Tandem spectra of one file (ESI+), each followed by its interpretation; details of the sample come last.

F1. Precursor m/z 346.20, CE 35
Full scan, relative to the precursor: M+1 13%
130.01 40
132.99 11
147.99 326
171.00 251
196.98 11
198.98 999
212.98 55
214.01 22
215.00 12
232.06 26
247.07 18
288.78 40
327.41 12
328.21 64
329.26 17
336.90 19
Tentative composition C15H28N3O6+. The call may need more than this one scan. RT = 26.1 min

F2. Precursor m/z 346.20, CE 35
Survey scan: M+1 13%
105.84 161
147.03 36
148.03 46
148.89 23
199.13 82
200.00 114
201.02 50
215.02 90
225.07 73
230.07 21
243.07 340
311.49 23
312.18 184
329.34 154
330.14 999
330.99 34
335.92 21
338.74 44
Tentative composition C15H28N3O6+. The call may need more than this one scan. RT = 26.1 min

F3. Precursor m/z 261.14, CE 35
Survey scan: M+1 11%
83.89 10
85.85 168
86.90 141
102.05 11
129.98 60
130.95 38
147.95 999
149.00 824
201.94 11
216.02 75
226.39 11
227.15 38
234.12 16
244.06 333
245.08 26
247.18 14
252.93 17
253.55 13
Tentative composition C11H21N2O5+. The call may need more than this one scan. RT = 26.2 min

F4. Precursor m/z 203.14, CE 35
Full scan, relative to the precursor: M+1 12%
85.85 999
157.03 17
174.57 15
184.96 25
Tentative composition C9H19N2O3+. The call may need more than this one scan. RT = 26.3 min

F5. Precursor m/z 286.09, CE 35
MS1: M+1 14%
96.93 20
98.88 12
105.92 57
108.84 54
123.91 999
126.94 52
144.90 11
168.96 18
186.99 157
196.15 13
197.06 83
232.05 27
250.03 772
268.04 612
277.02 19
Tentative composition C12H16NO7+. The call may need more than this one scan. RT = 26.3 min

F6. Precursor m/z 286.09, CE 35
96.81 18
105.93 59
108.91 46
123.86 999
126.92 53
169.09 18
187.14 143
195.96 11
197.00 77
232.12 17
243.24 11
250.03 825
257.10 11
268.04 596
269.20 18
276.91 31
Tentative composition C12H16NO7+. The call may need more than this one scan. RT = 26.4 min

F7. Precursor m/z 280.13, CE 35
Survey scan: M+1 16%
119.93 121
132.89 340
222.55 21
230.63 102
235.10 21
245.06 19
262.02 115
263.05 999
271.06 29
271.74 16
Tentative composition C13H18N3O4+. The call may need more than this one scan. RT = 26.7 min

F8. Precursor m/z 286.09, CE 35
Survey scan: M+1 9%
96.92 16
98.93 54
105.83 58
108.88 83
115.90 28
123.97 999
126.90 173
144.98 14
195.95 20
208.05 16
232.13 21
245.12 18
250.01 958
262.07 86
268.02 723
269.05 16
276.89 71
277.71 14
Tentative composition C12H16NO7+. The call may need more than this one scan. RT = 26.8 min

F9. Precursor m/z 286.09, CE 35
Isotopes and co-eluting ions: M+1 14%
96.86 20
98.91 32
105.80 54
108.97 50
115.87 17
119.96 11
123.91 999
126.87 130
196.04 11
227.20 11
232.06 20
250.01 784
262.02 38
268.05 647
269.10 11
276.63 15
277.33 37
Tentative composition C12H16NO7+. The call may need more than this one scan. RT = 26.9 min

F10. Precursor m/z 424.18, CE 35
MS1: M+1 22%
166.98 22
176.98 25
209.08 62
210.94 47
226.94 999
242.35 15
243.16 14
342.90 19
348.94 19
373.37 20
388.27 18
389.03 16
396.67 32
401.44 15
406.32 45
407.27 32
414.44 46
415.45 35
Tentative composition C17H30NO11+. The call may need more than this one scan. RT = 27.1 min

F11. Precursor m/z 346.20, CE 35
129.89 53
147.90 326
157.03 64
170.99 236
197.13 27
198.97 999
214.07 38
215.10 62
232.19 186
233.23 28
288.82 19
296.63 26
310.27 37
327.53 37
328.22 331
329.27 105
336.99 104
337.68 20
Tentative composition C15H28N3O6+. The call may need more than this one scan. RT = 27.1 min

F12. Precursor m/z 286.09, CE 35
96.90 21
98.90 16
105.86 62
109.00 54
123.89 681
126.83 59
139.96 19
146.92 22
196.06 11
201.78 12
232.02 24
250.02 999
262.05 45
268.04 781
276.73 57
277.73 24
Tentative composition C12H16NO7+. The call may need more than this one scan. RT = 27.4 min

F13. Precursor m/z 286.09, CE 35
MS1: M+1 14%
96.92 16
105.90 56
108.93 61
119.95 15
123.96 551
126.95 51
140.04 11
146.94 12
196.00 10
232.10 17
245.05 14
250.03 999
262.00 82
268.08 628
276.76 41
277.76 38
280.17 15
Tentative composition C12H16NO7+. The call may need more than this one scan. RT = 27.4 min

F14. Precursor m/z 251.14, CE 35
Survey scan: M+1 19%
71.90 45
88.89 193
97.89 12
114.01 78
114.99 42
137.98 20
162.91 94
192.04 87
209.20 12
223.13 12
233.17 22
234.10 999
Tentative composition C13H19N2O3+. The call may need more than this one scan. RT = 27.7 min

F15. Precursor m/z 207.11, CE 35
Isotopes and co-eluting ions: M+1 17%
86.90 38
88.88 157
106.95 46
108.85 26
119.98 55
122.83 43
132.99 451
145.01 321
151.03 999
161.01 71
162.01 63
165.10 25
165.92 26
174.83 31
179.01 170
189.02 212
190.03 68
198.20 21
Tentative composition C11H15N2O2+. The call may need more than this one scan. RT = 29.2 min

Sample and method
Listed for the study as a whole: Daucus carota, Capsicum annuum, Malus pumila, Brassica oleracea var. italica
Instrument: LTQ-FT (Thermo Fisher Scientific)
Run details: isolate: KDRI2022_SE62_KP009; tissue: fruit; organism: Capsicum annuum
Project: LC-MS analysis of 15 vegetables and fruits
